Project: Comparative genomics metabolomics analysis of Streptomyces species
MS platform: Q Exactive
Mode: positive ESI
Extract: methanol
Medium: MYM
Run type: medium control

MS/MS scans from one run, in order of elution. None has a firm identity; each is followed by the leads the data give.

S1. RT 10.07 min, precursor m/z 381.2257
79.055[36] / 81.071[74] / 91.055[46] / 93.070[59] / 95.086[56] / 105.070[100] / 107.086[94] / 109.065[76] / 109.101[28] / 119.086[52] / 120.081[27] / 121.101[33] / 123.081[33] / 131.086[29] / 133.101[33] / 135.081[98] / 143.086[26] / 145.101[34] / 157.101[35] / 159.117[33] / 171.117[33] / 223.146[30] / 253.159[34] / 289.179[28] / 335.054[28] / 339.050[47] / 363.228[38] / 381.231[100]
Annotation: Small ions: 171.117 C13H15+, 159.117 C12H15+, 157.101 C12H13+, 145.101 C11H13+, 143.086 C11H11+, 135.081 C9H11O+, 133.101 C10H13+, 131.086 C10H11+, 123.081 C8H11O+, 121.101 C9H13+, 120.081 C8H10N+, 119.086 C9H11+, 109.101 C8H13+, 109.065 C7H9O+, 107.086 C8H11+, 105.070 C8H9+, 95.086 C7H11+, 93.070 C7H9+, 91.055 C7H7+, 81.071 C6H9+, 79.055 C6H7+. Commonly read as 120.081 (phenylalanine immonium), 91.055 (benzyl or tropylium), though other structures fit. No confident formula. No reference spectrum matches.

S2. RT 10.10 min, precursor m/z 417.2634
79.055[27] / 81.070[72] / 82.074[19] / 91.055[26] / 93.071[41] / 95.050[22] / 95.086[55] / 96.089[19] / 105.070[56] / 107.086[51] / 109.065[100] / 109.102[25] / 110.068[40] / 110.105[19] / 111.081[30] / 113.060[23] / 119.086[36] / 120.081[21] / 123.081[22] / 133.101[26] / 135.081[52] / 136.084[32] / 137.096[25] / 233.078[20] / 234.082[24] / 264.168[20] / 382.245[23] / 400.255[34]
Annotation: Small ions: 137.096 C9H13O+, 135.081 C9H11O+, 133.101 C10H13+, 123.081 C8H11O+, 120.081 C8H10N+, 119.086 C9H11+, 113.060 C6H9O2+, 111.081 C7H11O+, 109.102 C8H13+, 109.065 C7H9O+, 107.086 C8H11+, 105.070 C8H9+, 95.086 C7H11+, 95.050 C6H7O+, 93.071 C7H9+, 91.055 C7H7+, 81.070 C6H9+, 79.055 C6H7+. Commonly read as 120.081 (phenylalanine immonium), 91.055 (benzyl or tropylium), though other structures fit. No confident formula. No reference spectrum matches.

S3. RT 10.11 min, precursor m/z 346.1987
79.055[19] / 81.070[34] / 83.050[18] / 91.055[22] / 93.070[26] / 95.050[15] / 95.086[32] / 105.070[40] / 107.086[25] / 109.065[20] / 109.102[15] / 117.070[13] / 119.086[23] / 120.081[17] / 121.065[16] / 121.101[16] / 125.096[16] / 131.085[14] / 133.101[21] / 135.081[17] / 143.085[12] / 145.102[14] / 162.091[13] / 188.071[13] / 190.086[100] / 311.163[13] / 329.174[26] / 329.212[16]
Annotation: Small ions: 145.102 C11H13+, 135.081 C9H11O+, 133.101 C10H13+, 131.085 C10H11+, 125.096 C8H13O+, 121.101 C9H13+, 121.065 C8H9O+, 120.081 C8H10N+, 119.086 C9H11+, 117.070 C9H9+, 109.102 C8H13+, 109.065 C7H9O+, 107.086 C8H11+, 105.070 C8H9+, 95.086 C7H11+, 95.050 C6H7O+, 93.070 C7H9+, 91.055 C7H7+, 83.050 C5H7O+, 81.070 C6H9+, 79.055 C6H7+. Commonly read as 120.081 (phenylalanine immonium), 91.055 (benzyl or tropylium), though other structures fit. Tentative formulas, best first: C18H29NNaO4+, score 0.12. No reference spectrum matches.

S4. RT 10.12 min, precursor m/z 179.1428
79.055[17] <C6H7+ loss of C6H12O> / 81.034[9] <C5H5O+ loss of C7H14> / 81.070[13] <C6H9+ loss of C6H10O> / 91.055[6] <C7H7+ loss of C5H12O> / 93.070[19] <C7H9+ loss of C5H10O> / 94.029[6] / 95.050[7] <C6H7O+ loss of C6H12> / 95.086[9] <C7H11+ loss of C5H8O> / 97.029[16] / 97.065[7] <C6H9O+ loss of C6H10> / 97.076[6] / 98.962[7] / 107.086[20] <C8H11+ loss of C4H8O> / 111.081[6] <C7H11O+ loss of C5H8> / 116.972[100] / 121.065[12] <C8H9O+ loss of C4H10> / 121.084[13] / 121.101[27] <C9H13+ loss of C3H6O> / 123.081[17] <C8H11O+ loss of C4H8> / 125.060[8] / 135.081[11] <C9H11O+ loss of C3H8> / 135.117[14] <C10H15+ loss of C2H4O> / 139.075[6] / 139.988[27] / 148.962[8] / 152.094[8] / 153.127[6] <C10H17O+ loss of C2H2> / 163.112[12] <C11H15O+ loss of CH4>
Annotation: Composition C12H19O+; not identified further. (p = 1.00)

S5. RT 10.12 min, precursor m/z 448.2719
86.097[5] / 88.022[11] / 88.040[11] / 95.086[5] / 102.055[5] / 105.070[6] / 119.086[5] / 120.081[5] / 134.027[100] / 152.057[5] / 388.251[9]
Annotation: Small ions: 120.081 C8H10N+, 105.070 C8H9+, 95.086 C7H11+, 88.040 C3H6NO2+. Tentative formulas, best first: C22H42NO6S+, score 0.46. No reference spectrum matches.

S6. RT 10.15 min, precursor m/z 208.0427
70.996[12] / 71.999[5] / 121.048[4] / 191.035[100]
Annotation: Ion formula probably C10H10NO2S+. Some main peaks are unassigned, so the spectrum may be mixed.

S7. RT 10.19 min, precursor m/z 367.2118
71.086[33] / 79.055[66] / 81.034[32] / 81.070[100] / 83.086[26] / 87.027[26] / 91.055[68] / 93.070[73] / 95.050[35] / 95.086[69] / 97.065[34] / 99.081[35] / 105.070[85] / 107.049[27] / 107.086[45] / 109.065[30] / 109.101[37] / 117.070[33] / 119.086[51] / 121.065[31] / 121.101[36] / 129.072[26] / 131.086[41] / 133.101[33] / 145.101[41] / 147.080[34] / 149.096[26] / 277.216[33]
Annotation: Small ions: 149.096 C10H13O+, 145.101 C11H13+, 133.101 C10H13+, 131.086 C10H11+, 121.101 C9H13+, 121.065 C8H9O+, 119.086 C9H11+, 117.070 C9H9+, 109.101 C8H13+, 109.065 C7H9O+, 107.086 C8H11+, 107.049 C7H7O+, 105.070 C8H9+, 99.081 C6H11O+, 97.065 C6H9O+, 95.086 C7H11+, 95.050 C6H7O+, 93.070 C7H9+, 91.055 C7H7+, 83.086 C6H11+, 81.070 C6H9+, 79.055 C6H7+. Commonly read as 91.055 (benzyl or tropylium), though other structures fit. No confident formula. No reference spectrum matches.

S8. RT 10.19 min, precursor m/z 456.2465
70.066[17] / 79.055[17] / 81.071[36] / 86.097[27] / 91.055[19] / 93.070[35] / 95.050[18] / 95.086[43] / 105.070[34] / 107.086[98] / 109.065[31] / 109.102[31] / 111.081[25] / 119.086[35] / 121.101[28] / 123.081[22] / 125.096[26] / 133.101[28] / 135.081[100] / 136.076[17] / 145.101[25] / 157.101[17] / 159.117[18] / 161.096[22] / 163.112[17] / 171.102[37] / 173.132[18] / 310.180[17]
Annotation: Small ions: 173.132 C13H17+, 171.102 C9H15O3+, 163.112 C11H15O+, 159.117 C12H15+, 157.101 C12H13+, 145.101 C11H13+, 136.076 C8H10NO+, 135.081 C9H11O+, 133.101 C10H13+, 125.096 C8H13O+, 123.081 C8H11O+, 121.101 C9H13+, 119.086 C9H11+, 111.081 C7H11O+, 109.102 C8H13+, 109.065 C7H9O+, 107.086 C8H11+, 105.070 C8H9+, 95.086 C7H11+, 95.050 C6H7O+, 93.070 C7H9+, 91.055 C7H7+, 86.097 C5H12N+, 81.071 C6H9+, 79.055 C6H7+. Commonly read as 136.076 (tyrosine immonium), 91.055 (benzyl or tropylium), 86.097 (leucine or isoleucine immonium), though other structures fit. No confident formula. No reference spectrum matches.

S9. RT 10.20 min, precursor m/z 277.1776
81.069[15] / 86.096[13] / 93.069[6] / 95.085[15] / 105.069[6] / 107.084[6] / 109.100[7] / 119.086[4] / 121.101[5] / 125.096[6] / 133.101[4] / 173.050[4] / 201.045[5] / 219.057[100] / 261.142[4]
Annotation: Small ions: 125.096 C8H13O+, 121.101 C9H13+. No confident formula. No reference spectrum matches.

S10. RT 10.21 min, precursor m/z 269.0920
185.071[28] <C11H9N2O+ loss of C4H4O2> / 223.086[100] <C14H11N2O+ loss of CH2O2> / 251.081[53] <C15H11N2O2+ loss of H2O> / 269.092[57] <C15H13N2O3+ (precursor)>
Annotation: [M+H]+ of C15H12N2O3; best candidate, uncertain: 4-oxo-4-(9H-pyrido[3,4-b]indol-1-yl)butanoic acid, O=C(O)CCC(=O)c1nccc2c1[nH]c1ccccc12. (p = 0.54).
Structure candidates for C15H12N2O3 [M+H]+, most likely first: 4-oxo-4-(9H-pyrido[3,4-b]indol-1-yl)butanoic acid, O=C(O)CCC(=O)c1nccc2c1[nH]c1ccccc12: 54% | not listed: 46%

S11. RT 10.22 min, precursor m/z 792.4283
72.081[29] <C4H10N+> / 115.087[21] <C5H11N2O+> / 120.081[100] <C8H10N+> / 216.134[10] <C9H18N3O3+> / 249.123[5] <C13H17N2O3+> / 283.165[10] <C14H23N2O4+> / 430.233[20] <C23H32N3O5+> / 577.301[4]
Annotation: Ion formula probably C41H58N7O9+. (p = 0.79)

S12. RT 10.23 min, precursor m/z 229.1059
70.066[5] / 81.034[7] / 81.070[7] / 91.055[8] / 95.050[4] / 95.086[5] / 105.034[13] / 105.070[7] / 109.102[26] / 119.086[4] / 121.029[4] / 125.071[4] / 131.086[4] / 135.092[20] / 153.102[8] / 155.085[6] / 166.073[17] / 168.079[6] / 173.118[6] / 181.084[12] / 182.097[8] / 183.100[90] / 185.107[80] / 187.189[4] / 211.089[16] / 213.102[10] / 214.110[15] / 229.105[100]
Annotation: Losses from the precursor: CH2O2 to 183.100. Small ions: 173.118 C9H17O3+, 155.085 C12H11+, 153.102 C8H13N2O+, 135.092 C8H11N2+, 109.102 C8H13+, 105.070 C8H9+, 95.086 C7H11+, 91.055 C7H7+, 81.070 C6H9+, 81.034 C5H5O+. No confident formula. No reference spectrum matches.

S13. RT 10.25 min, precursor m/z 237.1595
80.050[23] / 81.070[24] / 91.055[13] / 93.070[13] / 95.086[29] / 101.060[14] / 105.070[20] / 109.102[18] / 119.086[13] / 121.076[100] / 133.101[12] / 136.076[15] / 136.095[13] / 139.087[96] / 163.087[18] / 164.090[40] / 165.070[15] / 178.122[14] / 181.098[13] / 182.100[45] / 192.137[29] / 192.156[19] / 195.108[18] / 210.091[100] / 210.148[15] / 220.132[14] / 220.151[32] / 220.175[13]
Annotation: Losses from the precursor: NH3 to 220.132, HCN to 210.148, CH3NO to 192.137, C4H8 to 181.098. Small ions: 139.087 C7H11N2O+, 136.076 C8H10NO+, 133.101 C10H13+, 121.076 C7H9N2+, 119.086 C9H11+, 109.102 C8H13+, 105.070 C8H9+, 101.060 C5H9O2+, 95.086 C7H11+, 93.070 C7H9+, 91.055 C7H7+, 81.070 C6H9+, 80.050 C5H6N+. Commonly read as 136.076 (tyrosine immonium), though other structures fit. No confident formula. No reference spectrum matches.

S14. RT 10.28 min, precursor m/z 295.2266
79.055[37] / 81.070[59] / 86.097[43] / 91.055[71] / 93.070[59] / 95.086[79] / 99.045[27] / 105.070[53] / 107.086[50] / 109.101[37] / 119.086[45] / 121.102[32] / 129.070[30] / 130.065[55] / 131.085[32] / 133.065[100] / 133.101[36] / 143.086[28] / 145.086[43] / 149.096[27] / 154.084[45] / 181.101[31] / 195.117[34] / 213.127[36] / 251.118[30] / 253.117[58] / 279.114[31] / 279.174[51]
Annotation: Small ions: 149.096 C10H13O+, 145.086 C7H13O3+, 133.101 C10H13+, 121.102 C9H13+, 119.086 C9H11+, 109.101 C8H13+, 107.086 C8H11+, 105.070 C8H9+, 99.045 C5H7O2+, 95.086 C7H11+, 93.070 C7H9+, 91.055 C7H7+, 86.097 C5H12N+, 81.070 C6H9+, 79.055 C6H7+. Commonly read as 91.055 (benzyl or tropylium), 86.097 (leucine or isoleucine immonium), though other structures fit. No confident formula. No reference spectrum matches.

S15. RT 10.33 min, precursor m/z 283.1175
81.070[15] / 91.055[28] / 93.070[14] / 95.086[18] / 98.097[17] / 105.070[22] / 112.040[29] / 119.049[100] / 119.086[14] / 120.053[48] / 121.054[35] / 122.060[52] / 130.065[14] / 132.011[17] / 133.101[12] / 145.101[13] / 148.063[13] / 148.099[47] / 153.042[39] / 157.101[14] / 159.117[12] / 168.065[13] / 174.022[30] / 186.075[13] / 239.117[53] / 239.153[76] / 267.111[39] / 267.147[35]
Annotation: Composition C14H19O6+; not identified further. This scan alone may not settle the call. Some main peaks are unassigned, so the spectrum may be mixed.

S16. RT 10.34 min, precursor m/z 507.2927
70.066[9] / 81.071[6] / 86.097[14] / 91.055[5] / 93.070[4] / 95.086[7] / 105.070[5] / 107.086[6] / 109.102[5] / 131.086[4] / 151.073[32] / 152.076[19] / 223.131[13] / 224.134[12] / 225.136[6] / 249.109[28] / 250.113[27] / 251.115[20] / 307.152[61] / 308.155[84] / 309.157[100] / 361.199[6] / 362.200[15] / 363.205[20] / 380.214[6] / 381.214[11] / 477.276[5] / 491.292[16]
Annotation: Small ions: 109.102 C8H13+, 107.086 C8H11+, 105.070 C8H9+, 95.086 C7H11+, 91.055 C7H7+, 86.097 C5H12N+, 81.071 C6H9+, 70.066 C4H8N+. No confident formula. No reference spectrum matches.

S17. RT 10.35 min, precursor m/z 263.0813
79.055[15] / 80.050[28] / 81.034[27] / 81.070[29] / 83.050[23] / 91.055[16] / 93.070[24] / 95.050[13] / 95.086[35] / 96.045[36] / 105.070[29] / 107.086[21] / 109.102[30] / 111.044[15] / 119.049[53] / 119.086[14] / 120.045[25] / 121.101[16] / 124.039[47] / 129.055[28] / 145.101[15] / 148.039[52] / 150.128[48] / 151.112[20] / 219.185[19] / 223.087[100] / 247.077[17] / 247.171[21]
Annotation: Tentative formulas, best first: C16H11N2O2+, score 0.54. Assuming C16H11N2O2+: fragment formulas: 148.039 C8H6NO2+, 124.039 C6H6NO2+, 120.045 C7H6NO+, 119.049 C8H7O+, 81.034 C5H5O+. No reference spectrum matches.

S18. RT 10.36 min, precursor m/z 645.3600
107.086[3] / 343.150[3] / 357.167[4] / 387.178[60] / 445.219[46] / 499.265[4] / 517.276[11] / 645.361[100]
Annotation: Small ions: 107.086 C8H11+. Tentative formulas, best first: C31H53N2O12+, score 0.14. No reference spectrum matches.

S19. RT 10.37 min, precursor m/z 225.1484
79.055[8] <C6H7+ loss of C7H14O3> / 81.070[35] <C6H9+ loss of C7H12O3> / 85.065[21] <C5H9O+ loss of C8H12O2> / 91.055[16] <C7H7+ loss of C6H14O3> / 93.070[11] <C7H9+ loss of C6H12O3> / 95.086[71] <C7H11+ loss of C6H10O3> / 97.065[9] <C6H9O+ loss of C7H12O2> / 103.055[14] <C8H7+ loss of C5H14O3> / 105.070[13] <C8H9+ loss of C5H12O3> / 107.086[9] <C8H11+ loss of C5H10O3> / 109.065[100] <C7H9O+ loss of C6H12O2> / 109.101[42] <C8H13+ loss of C5H8O3> / 111.081[8] <C7H11O+ loss of C6H10O2> / 119.049[49] <C8H7O+ loss of C5H14O2> / 119.086[23] <C9H11+ loss of C4H10O3> / 121.101[20] <C9H13+ loss of C4H8O3> / 123.081[13] <C8H11O+ loss of C5H10O2> / 123.117[10] <C9H15+ loss of C4H6O3> / 131.049[9] / 133.101[10] <C10H13+ loss of C3H8O3> / 137.096[9] <C9H13O+ loss of C4H8O2> / 147.044[29] / 161.132[16] <C12H17+ loss of CH2O2 + H2O> / 178.078[9] / 179.085[16] / 179.143[7] <C12H19O+ loss of CH2O2> / 197.059[7] / 207.080[71]
Annotation: Ion C13H21O3+, likely [M+H]+ of C13H20O3; structure open. (p = 0.74)
